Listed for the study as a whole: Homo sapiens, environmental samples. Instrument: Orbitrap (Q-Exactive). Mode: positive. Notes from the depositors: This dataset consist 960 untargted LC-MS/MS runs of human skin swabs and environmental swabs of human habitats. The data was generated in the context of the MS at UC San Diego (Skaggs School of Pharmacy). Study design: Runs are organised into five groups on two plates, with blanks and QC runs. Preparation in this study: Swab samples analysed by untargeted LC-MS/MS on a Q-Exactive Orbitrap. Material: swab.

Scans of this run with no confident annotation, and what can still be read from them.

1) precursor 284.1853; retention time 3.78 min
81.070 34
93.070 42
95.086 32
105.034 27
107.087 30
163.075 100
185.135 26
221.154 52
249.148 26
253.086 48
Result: Likely formula C15H22O4 ([M+NH4]+, ion C15H26NO4+).

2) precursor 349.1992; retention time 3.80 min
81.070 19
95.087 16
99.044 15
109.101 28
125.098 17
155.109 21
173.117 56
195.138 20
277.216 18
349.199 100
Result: Tentative composition C18H30NaO5+. Estimated probability 0.67.
Peaks: m/z 349.199 C18H30NaO5+ (precursor); m/z 195.138 C12H19O2+ (loss of C6H11NaO3); m/z 173.117 C9H17O3+ (loss of C9H13NaO2); m/z 109.101 C8H13+; m/z 99.044 C5H7O2+; m/z 81.070 C6H9+

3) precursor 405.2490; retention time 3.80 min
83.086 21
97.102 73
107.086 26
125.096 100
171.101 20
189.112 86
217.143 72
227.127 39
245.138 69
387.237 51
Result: Tentative composition C20H37O8+.
Peaks: m/z 387.237 C20H35O7+ (loss of H2O); m/z 245.138 C12H21O5+ (loss of C8H16O3); m/z 227.127 C12H19O4+ (loss of C8H18O4); m/z 217.143 C11H21O4+ (loss of C9H16O4); m/z 189.112 C9H17O4+; m/z 171.101 C9H15O3+; m/z 107.086 C8H11+; m/z 97.102 C7H13+; m/z 83.086 C6H11+

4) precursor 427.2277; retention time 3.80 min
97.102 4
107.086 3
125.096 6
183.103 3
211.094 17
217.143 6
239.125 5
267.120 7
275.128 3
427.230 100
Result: Small ions: 107.086 C8H11+, 97.102 C7H13+. Formula: undetermined. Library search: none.

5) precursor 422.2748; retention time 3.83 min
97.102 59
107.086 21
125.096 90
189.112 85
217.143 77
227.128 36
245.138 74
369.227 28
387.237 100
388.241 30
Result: Tentative composition C20H40NO8+.
Peaks: m/z 387.237 C20H35O7+ (loss of H2O + NH3); m/z 369.227 C20H33O6+ (loss of 2 H2O + NH3); m/z 245.138 C12H21O5+ (loss of C8H19NO3); m/z 227.128 C12H19O4+ (loss of C8H21NO4); m/z 217.143 C11H21O4+; m/z 189.112 C9H17O4+; m/z 107.086 C8H11+; m/z 97.102 C7H13+

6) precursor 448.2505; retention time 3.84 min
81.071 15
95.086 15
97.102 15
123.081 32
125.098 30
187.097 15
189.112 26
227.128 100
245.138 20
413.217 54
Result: Small ions: 97.102 C7H13+, 95.086 C7H11+. Formula: undetermined. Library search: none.

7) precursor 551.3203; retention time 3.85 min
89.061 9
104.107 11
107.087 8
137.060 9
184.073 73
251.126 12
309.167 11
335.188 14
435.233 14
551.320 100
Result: Small ions: 104.107 C5H14NO+. Formula: undetermined. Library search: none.

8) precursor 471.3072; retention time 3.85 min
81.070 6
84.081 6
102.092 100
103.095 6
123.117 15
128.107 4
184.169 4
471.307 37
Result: Tentative composition C24H43N2O7+. A better scan would help confirm this. Estimated probability 0.78.
Peaks: m/z 471.307 C24H43N2O7+ (precursor); m/z 128.107 C7H14NO+; m/z 123.117 C9H15+; m/z 102.092 C5H12NO+; m/z 84.081 C5H10N+; m/z 81.070 C6H9+

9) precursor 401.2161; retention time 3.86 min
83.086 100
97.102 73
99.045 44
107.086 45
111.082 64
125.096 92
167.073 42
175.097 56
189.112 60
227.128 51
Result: [M+H]+ of C20H32O8; a weak lead is (AA-BD)2 cylic, O=C1CCCCC(=O)OCCCCOC(=O)CCCCC(=O)OCCCCO1 or something close to it. A better scan would help confirm this. Estimated probability 0.54.
Peaks: m/z 227.128 C12H19O4+ (loss of C8H14O4); m/z 189.112 C9H17O4+; m/z 175.097 C8H15O4+; m/z 107.086 C8H11+; m/z 99.045 C5H7O2+; m/z 97.102 C7H13+; m/z 83.086 C6H11+
Structure candidates, most likely first: (AA-BD)2 cylic, O=C1CCCCC(=O)OCCCCOC(=O)CCCCC(=O)OCCCCO1 as [M+H]+ (0.40); (AA-BD)2 linear, O=C(O)CCCCC(=O)OCCCCOC(=O)CCCCC(=O)OCCCCO as [M+H-H2O]+ (0.03); something else (0.57)

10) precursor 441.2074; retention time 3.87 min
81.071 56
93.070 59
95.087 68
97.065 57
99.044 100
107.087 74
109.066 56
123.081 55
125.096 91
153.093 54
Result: Tentative composition C20H34NaO9+. Another ion of the same compound would help confirm this.

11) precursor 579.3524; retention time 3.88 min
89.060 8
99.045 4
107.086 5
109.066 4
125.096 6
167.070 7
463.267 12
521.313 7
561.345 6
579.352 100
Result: Tentative composition C32H51O9+. A better scan would help confirm this. Estimated probability 0.80.
Peaks: m/z 579.352 C32H51O9+ (precursor); m/z 561.345 C32H49O8+ (loss of H2O); m/z 521.313 C29H45O8+ (loss of C3H6O); m/z 167.070 C9H11O3+; m/z 109.066 C7H9O+; m/z 107.086 C8H11+; m/z 99.045 C5H7O2+

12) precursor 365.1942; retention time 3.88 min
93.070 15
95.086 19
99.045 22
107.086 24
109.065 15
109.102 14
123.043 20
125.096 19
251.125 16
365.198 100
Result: Tentative composition C20H29O6+.

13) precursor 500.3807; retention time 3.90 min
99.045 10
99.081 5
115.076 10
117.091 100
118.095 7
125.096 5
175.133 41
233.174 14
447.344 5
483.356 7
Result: [M+NH4]+ of C24H50O9, probably PPG (8), CC(O)COC(C)COC(C)COC(C)COC(C)COC(C)COC(C)COC(C)CO. Class: Organooxygen compounds. Estimated probability 0.73.
Peaks: m/z 233.174 C12H25O4+; m/z 175.133 C9H19O3+; m/z 117.091 C6H13O2+; m/z 115.076 C6H11O2+; m/z 99.081 C6H11O+; m/z 99.045 C5H7O2+
Structure candidates for C24H50O9 [M+NH4]+, most likely first: PPG (8), CC(O)COC(C)COC(C)COC(C)COC(C)COC(C)COC(C)COC(C)CO (0.73); OCCCOCCCOCCCOCCCOCCCOCCCOCCCOCCCO (0.05); CC(O)COC(C)COC(C)COC(C)COCC(C)OCC(C)OCC(C)OCC(C)O (0.04); something else (0.18)

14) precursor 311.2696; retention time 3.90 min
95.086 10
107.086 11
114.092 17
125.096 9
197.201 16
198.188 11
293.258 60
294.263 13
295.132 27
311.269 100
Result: Tentative composition C18H35N2O2+. A better scan would help confirm this. Estimated probability 0.85.
Peaks: m/z 311.269 C18H35N2O2+ (precursor); m/z 293.258 C18H33N2O+ (loss of H2O); m/z 197.201 C12H25N2+ (loss of C6H10O2); m/z 114.092 C6H12NO+ (loss of C12H23NO); m/z 107.086 C8H11+; m/z 95.086 C7H11+

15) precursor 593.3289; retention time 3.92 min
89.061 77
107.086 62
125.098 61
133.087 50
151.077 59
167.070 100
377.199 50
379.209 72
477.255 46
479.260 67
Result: Small ions: 107.086 C8H11+. Formula: undetermined. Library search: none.

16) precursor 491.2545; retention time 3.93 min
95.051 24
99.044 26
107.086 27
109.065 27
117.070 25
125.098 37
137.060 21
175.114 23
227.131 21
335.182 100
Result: Small ions: 117.070 C9H9+, 109.065 C7H9O+, 107.086 C8H11+, 99.044 C5H7O2+. Formula: undetermined. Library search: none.

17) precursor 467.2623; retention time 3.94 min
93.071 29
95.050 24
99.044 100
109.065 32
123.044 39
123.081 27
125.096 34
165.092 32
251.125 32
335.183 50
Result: Small ions: 109.065 C7H9O+, 99.044 C5H7O2+, 95.050 C6H7O+. Formula: undetermined. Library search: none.

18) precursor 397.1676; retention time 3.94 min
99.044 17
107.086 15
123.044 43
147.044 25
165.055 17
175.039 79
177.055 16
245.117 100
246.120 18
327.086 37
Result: Ranked ion formulas (unconfirmed): C20H29O6S+, score 0.51. Top candidate: [M+H]+ of C20H28O6S. If C20H29O6S+: main product ions: 245.117 C15H17O3+, 177.055 C10H9O3+, 175.039 C10H7O3+, 165.055 C9H9O3+, 147.044 C9H7O2+, 123.044 C7H7O2+, 107.086 C8H11+, 99.044 C5H7O2+. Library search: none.

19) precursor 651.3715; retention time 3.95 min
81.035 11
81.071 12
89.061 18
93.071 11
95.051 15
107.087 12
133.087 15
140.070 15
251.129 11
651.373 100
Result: Formula: undetermined. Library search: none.

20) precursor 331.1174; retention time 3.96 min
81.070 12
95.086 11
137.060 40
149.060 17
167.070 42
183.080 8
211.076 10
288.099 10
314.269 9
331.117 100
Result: Likely formula C18H18O6 ([M+H]+, ion C18H19O6+). Estimated probability 0.79.
Peaks: m/z 331.117 C18H19O6+ (precursor); m/z 288.099 C16H16O5+•; m/z 211.076 C14H11O2+ (loss of C4H8O4); m/z 183.080 C13H11O+ (loss of C5H8O5); m/z 167.070 C9H11O3+ (loss of C9H8O3); m/z 149.060 C9H9O2+ (loss of C9H10O4); m/z 137.060 C8H9O2+ (loss of C10H10O4); m/z 95.086 C7H11+; m/z 81.070 C6H9+

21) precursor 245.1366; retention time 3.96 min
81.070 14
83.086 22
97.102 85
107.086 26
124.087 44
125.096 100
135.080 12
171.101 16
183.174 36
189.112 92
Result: Small ions: 124.087 C6H10N3+, 107.086 C8H11+, 83.086 C6H11+, 81.070 C6H9+. Formula: undetermined. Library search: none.

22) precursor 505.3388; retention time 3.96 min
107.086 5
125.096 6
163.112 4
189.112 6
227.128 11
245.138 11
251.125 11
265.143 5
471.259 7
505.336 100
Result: Small ions: 163.112 C11H15O+, 107.086 C8H11+. Formula: undetermined. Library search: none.

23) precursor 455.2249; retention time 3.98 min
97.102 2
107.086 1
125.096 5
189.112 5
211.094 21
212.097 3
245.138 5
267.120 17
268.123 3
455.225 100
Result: Tentative composition C21H36NaO9+.
Peaks: m/z 455.225 C21H36NaO9+ (precursor); m/z 267.120 C12H20NaO5+ (loss of C9H16O4); m/z 245.138 C12H21O5+; m/z 211.094 C9H16NaO4+; m/z 189.112 C9H17O4+; m/z 107.086 C8H11+; m/z 97.102 C7H13+

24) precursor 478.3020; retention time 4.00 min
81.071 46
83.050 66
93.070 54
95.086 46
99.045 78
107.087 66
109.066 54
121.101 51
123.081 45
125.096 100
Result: Tentative composition C23H44NO9+.

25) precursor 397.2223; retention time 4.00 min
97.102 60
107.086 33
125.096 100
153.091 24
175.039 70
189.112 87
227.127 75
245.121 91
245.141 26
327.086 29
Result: Small ions: 107.086 C8H11+, 97.102 C7H13+. Formula: undetermined. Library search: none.

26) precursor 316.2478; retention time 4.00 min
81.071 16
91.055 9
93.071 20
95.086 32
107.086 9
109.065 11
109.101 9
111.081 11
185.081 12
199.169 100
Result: Likely formula C17H30O4 ([M+NH4]+, ion C17H34NO4+). Estimated probability 0.75.
Peaks: m/z 199.169 C12H23O2+ (loss of C5H11NO2); m/z 111.081 C7H11O+; m/z 109.101 C8H13+; m/z 109.065 C7H9O+; m/z 107.086 C8H11+; m/z 95.086 C7H11+; m/z 91.055 C7H7+

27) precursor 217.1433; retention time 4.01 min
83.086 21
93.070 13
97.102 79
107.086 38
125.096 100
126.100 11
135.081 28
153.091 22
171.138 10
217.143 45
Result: Tentatively azelaic acid monoethyl ester, CCOC(=O)CCCCCCCC(=O)O (C11H20O4, [M+H]+). Estimated probability 0.55.
Peaks: m/z 217.143 C11H21O4+ (precursor); m/z 171.138 C10H19O2+ (loss of CH2O2); m/z 153.091 C9H13O2+ (loss of C2H8O2); m/z 135.081 C9H11O+ (loss of C2H10O3); m/z 107.086 C8H11+ (loss of C3H10O4); m/z 97.102 C7H13+ (loss of C4H8O4); m/z 93.070 C7H9+ (loss of C4H12O4); m/z 83.086 C6H11+ (loss of C5H10O4)
Structure candidates for C11H20O4 [M+H]+, most likely first: azelaic acid monoethyl ester, CCOC(=O)CCCCCCCC(=O)O (0.55); Undecanedioic acid, O=C(O)CCCCCCCCCC(=O)O (0.03); something else (0.42)

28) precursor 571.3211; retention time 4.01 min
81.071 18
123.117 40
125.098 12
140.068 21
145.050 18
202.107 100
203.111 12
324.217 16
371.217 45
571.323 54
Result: Small ions: 123.117 C9H15+, 81.071 C6H9+. Formula: undetermined. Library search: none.

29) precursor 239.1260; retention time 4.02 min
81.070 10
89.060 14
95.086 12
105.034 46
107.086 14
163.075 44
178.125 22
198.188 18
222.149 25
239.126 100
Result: Composition C11H20NaO4+; not identified further. Another ion of the same compound would help confirm this.

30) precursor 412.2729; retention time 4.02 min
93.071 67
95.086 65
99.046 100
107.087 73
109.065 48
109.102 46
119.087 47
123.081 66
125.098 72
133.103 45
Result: Small ions: 109.102 C8H13+, 109.065 C7H9O+, 95.086 C7H11+. Formula: undetermined. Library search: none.
